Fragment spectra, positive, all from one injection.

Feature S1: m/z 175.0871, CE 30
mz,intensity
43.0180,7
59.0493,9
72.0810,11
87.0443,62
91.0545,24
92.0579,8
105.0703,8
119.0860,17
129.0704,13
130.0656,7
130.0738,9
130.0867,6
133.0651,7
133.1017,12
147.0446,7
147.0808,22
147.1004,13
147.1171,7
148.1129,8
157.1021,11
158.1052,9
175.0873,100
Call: Ion formula probably C10H11N2O+.

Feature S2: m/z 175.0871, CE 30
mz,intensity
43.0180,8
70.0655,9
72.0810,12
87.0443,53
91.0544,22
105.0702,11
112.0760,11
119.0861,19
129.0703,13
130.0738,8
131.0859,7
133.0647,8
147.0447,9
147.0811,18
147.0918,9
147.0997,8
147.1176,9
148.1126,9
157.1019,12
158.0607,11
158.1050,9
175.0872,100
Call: Ion formula probably C10H11N2O+.

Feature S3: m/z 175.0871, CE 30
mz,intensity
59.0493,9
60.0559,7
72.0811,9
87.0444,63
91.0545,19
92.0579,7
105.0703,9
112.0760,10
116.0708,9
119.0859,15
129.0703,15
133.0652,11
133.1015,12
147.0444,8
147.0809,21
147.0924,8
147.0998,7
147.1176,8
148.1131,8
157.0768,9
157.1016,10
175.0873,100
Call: Ion formula probably C10H11N2O+.

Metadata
Acquired on: Thermo Orbitrap Exploris 480
Study design: Fecal samples from ME/CFS patients and healthy controls were analysed with a fast targeted LC-MS method for bacterial indole derivatives of tryptophan degradation. The study asks whether indole diversity can separate patients from controls.
Sample metadata: clinical group: healthy control; material: feces; extract: 50% methanol, C18 solid phase extraction; chromatography: Reversed phase; CORTECS UPLC T3 (50 x 2.1mm, 1.6um); sample source: Fecal sample
Dataset: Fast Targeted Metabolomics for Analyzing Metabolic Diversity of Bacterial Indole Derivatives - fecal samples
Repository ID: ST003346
